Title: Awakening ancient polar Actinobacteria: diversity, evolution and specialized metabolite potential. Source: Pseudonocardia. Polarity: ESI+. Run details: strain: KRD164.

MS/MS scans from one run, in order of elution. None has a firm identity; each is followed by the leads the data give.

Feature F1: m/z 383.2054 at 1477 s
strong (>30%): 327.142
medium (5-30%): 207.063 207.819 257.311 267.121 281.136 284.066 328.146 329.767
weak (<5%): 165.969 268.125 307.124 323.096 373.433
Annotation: Tentatively Tributyl citrate, CCCCOC(=O)CC(O)(CC(=O)OCCCC)C(=O)OCCCC (C18H32O7, [M+Na]+). Class: Carboxylic acids and derivatives. A better scan would help confirm this.
Possible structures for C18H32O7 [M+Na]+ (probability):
  Tributyl citrate, CCCCOC(=O)CC(O)(CC(=O)OCCCC)C(=O)OCCCC (51%)
  C#CCOCCOCCOCCOCCOCCC(=O)OC(C)(C)C (8%)
  not listed (41%)
Peaks:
  327.142 = C14H24NaO7+ loss of C4H8
  281.136 = C13H22NaO5+ loss of C5H10O2
  267.121 = C12H20NaO5+ loss of C6H12O2
  207.063 = C9H12NaO4+ loss of C9H20O3

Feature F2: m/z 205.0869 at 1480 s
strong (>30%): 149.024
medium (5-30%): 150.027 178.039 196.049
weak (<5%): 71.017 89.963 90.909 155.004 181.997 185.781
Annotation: Composition C12H13O3+; not identified further. A better scan would help confirm this.
Peaks:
  149.024 = C8H5O3+ loss of C4H8

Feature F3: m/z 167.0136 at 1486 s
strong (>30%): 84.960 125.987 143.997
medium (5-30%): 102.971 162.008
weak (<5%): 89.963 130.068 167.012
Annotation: Reads as inorganic or metal-containing ion.

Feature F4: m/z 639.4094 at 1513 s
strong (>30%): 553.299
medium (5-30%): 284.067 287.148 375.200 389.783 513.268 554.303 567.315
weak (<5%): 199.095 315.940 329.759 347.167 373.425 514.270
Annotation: Best ion formula, uncertain: C33H60NaO10+.
Peaks:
  567.315 = C28H48NaO10+ loss of C5H12
  553.299 = C27H46NaO10+ loss of C6H14
  513.268 = C24H42NaO10+ loss of C9H18
  375.200 = C16H32NaO8+
  287.148 = C12H24NaO6+

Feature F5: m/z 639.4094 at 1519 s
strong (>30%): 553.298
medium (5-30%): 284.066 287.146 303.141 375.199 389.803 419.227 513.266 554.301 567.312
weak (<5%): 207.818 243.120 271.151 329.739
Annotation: Best ion formula, uncertain: C33H60NaO10+.
Peaks:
  553.298 = C27H46NaO10+ loss of C6H14
  513.266 = C24H42NaO10+ loss of C9H18
  419.227 = C18H36NaO9+
  375.199 = C16H32NaO8+
  303.141 = C12H24NaO7+
  287.146 = C12H24NaO6+
  271.151 = C12H24NaO5+
  243.120 = C10H20NaO5+

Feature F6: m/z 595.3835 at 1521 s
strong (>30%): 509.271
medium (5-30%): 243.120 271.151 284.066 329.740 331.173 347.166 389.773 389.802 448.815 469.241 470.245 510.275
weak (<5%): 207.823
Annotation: Ranked ion formulas (unconfirmed): C31H56NaO9+ (49% of fragment height). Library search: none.

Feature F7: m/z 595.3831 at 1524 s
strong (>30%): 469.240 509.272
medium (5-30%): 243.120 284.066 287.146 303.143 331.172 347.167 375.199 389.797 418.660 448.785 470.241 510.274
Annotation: Best ion formula, uncertain: C31H56NaO9+.
Possible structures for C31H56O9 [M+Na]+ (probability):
  CCCCCCC(C)(C)c1ccc(OCCOCCOCCOCCOCCOCCOCCOCCO)cc1 (5%)
  CCC(C)(C)CC(C)(C)c1ccc(OCCOCCOCCOCCOCCOCCOCCOCCO)cc1 (in silico) (5%)
  not listed (90%)
Peaks:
  509.272 = C25H42NaO9+ loss of C6H14
  469.240 = C22H38NaO9+ loss of C9H18
  375.199 = C16H32NaO8+
  347.167 = C14H28NaO8+
  331.172 = C14H28NaO7+
  303.143 = C12H24NaO7+
  243.120 = C10H20NaO5+

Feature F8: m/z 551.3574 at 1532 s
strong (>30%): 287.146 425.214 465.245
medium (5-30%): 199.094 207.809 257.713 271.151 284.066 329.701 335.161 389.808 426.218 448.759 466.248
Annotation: Ranked ion formulas (unconfirmed): C29H52NaO8+ (47% of fragment height). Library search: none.

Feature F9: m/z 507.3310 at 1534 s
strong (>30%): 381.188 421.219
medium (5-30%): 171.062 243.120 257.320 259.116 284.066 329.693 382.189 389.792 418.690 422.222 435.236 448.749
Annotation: C27H48NaO7+; most likely C27H48O7 as [M+Na]+. No structure assigned. A better scan would help confirm this.
Possible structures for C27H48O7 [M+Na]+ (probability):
  CCCCCCC(C)(C)c1ccc(OCCOCCOCCOCCOCCOCCO)cc1 (13%)
  CCC(C)(CC(C)(C)C)c1ccc(OCCOCCOCCOCCOCCOCCO)cc1 (in silico) (3%)
  not listed (84%)
Peaks:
  435.236 = C22H36NaO7+ loss of C5H12
  421.219 = C21H34NaO7+ loss of C6H14
  381.188 = C18H30NaO7+ loss of C9H18
  259.116 = C10H20NaO6+
  243.120 = C10H20NaO5+

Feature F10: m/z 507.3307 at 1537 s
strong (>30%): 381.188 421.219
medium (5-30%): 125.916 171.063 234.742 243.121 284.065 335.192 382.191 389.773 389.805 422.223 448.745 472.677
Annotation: Best ion formula, uncertain: C27H48NaO7+.
Peaks:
  421.219 = C21H34NaO7+ loss of C6H14
  381.188 = C18H30NaO7+ loss of C9H18
  243.121 = C10H20NaO5+
  171.063 = C6H12NaO4+

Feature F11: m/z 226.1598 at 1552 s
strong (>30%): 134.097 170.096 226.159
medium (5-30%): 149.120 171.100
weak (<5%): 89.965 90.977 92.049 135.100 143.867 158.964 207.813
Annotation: Composition C16H20N+; not identified further. A better scan would help confirm this.
Peaks:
  226.159 = precursor
  170.096 = C12H12N+ loss of C4H8
  134.097 = C9H12N+ loss of C7H8

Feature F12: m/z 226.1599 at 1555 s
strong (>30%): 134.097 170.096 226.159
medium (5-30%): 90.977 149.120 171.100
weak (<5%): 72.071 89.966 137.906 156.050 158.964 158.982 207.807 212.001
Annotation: Composition C16H20N+; not identified further. A better scan would help confirm this.
Peaks:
  226.159 = precursor
  170.096 = C12H12N+ loss of C4H8
  134.097 = C9H12N+ loss of C7H8

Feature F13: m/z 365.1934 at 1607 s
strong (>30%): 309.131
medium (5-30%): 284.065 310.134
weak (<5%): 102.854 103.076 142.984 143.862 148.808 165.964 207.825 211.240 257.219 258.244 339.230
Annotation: C18H30NaO6+; most likely C18H30O6 as [M+Na]+. No structure assigned. A better scan would help confirm this.
Possible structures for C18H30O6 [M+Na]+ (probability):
  tributyl (Z)-prop-1-ene-1,2,3-tricarboxylate, CCCCOC(=O)C=C(CC(=O)OCCCC)C(=O)OCCCC (24%)
  tris(2-methylpropyl) (E)-prop-1-ene-1,2,3-tricarboxylate, CC(C)COC(=O)C=C(CC(=O)OCC(C)C)C(=O)OCC(C)C (12%)
  not listed (64%)
Peaks:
  309.131 = C14H22NaO6+ loss of C4H8

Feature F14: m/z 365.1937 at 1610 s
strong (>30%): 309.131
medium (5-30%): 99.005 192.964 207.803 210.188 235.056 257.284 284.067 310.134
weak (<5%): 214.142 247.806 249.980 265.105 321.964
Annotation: Best ion formula, uncertain: C18H30NaO6+. A better scan would help confirm this.
Possible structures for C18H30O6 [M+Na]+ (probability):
  tributyl (Z)-prop-1-ene-1,2,3-tricarboxylate, CCCCOC(=O)C=C(CC(=O)OCCCC)C(=O)OCCCC (24%)
  tris(2-methylpropyl) (E)-prop-1-ene-1,2,3-tricarboxylate, CC(C)COC(=O)C=C(CC(=O)OCC(C)C)C(=O)OCC(C)C (12%)
  not listed (64%)
Peaks:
  309.131 = C14H22NaO6+ loss of C4H8
  265.105 = C12H18NaO5+ loss of C6H12O
  99.005 = C2H4NaO3+

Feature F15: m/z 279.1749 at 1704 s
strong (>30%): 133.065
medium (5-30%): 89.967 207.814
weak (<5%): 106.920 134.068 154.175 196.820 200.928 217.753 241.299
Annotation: Best ion formula, uncertain: C20H23O+. A better scan would help confirm this.
Peaks:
  133.065 = C9H9O+ loss of C11H14

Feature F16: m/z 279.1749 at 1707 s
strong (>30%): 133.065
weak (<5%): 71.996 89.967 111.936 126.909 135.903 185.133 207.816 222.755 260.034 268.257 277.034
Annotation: Best ion formula, uncertain: C20H23O+. A better scan would help confirm this.
Peaks:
  133.065 = C9H9O+ loss of C11H14

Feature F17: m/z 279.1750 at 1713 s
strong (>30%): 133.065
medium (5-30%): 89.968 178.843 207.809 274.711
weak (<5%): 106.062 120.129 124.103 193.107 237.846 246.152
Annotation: Best ion formula, uncertain: C20H23O+. A better scan would help confirm this.
Peaks:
  133.065 = C9H9O+ loss of C11H14

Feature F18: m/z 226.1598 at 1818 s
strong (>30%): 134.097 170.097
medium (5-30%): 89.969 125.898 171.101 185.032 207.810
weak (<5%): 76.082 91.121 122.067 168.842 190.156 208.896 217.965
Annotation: Best ion formula, uncertain: C16H20N+. A better scan would help confirm this.
Peaks:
  170.097 = C12H12N+ loss of C4H8
  134.097 = C9H12N+ loss of C7H8

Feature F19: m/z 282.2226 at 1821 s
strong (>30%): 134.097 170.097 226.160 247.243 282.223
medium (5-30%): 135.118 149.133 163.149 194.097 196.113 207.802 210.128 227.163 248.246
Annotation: C20H28N+; most likely C20H27N as [M+H]+. No structure assigned.
Possible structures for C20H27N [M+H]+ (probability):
  DBDPA, CC(C)(C)c1ccc(Nc2ccc(C(C)(C)C)cc2)cc1 (28%)
  not listed (72%)
Peaks:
  282.223 = precursor
  226.160 = C16H20N+ loss of C4H8
  210.128 = C15H16N+ loss of C5H12
  196.113 = C14H14N+ loss of C6H14
  170.097 = C12H12N+ loss of C8H16
  163.149 = C12H19+ loss of C8H9N
  149.133 = C11H17+ loss of C9H11N
  135.118 = C10H15+ loss of C10H13N
  134.097 = C9H12N+ loss of C11H16

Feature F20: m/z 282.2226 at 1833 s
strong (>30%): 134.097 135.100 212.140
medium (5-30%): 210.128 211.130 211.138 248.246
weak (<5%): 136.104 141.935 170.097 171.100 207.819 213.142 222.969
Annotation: C20H28N+; most likely C20H27N as [M+H]+. No structure assigned. Much of the strong signal is not assigned to this ion.

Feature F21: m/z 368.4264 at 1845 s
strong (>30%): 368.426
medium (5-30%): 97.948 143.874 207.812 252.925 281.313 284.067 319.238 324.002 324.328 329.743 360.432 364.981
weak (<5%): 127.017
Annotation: Best ion formula, uncertain: C25H54N+. A better scan would help confirm this.

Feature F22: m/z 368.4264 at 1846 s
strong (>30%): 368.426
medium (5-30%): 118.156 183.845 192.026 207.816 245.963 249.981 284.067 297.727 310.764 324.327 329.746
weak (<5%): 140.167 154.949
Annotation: Best ion formula, uncertain: C25H54N+. A better scan would help confirm this.

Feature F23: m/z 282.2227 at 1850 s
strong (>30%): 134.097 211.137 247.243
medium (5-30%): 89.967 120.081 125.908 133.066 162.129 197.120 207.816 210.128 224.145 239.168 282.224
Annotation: C20H28N+; most likely C20H27N as [M+H]+. No structure assigned.
Peaks:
  282.224 = precursor
  239.168 = C17H21N+•
  224.145 = C16H18N+ loss of C4H10
  211.137 = C15H17N+•
  210.128 = C15H16N+ loss of C5H12
  197.120 = C14H15N+•
  162.129 = C11H16N+ loss of C9H12
  134.097 = C9H12N+ loss of C11H16
  120.081 = C8H10N+ loss of C12H18

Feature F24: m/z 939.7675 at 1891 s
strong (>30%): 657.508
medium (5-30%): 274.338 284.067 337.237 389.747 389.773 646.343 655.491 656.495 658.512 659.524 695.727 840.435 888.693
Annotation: Best ion formula, uncertain: C57H104NaO8+.
Peaks:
  695.727 = C46H95O3+
  655.491 = C39H68NaO6+

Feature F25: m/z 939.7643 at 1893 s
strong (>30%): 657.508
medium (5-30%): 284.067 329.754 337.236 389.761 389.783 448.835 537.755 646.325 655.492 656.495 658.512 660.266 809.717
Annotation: Best ion formula, uncertain: C57H104NaO8+.
Peaks:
  655.492 = C39H68NaO6+
  337.236 = C18H34NaO4+

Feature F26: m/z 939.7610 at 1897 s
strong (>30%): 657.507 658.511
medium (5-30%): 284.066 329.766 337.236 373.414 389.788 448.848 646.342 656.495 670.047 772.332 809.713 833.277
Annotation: Best ion formula, uncertain: C57H104NaO8+.
Peaks:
  657.507 = C39H70NaO6+
  337.236 = C18H34NaO4+

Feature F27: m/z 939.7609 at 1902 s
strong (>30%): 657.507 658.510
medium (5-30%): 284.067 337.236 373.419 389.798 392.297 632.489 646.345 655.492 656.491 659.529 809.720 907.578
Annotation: Best ion formula, uncertain: C57H104NaO8+.
Peaks:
  657.507 = C39H70NaO6+
  655.492 = C39H68NaO6+
  337.236 = C18H34NaO4+

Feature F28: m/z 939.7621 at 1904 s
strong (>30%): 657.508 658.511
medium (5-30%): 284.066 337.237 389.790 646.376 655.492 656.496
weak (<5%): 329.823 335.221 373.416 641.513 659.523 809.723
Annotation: Best ion formula, uncertain: C57H104NaO8+.
Peaks:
  659.523 = C39H72NaO6+
  655.492 = C39H68NaO6+

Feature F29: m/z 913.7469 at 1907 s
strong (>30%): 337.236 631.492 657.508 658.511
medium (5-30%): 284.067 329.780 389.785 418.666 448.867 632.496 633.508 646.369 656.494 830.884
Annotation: Best ion formula, uncertain: C55H102NaO8+.
Peaks:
  657.508 = C39H70NaO6+
  337.236 = C18H34NaO4+
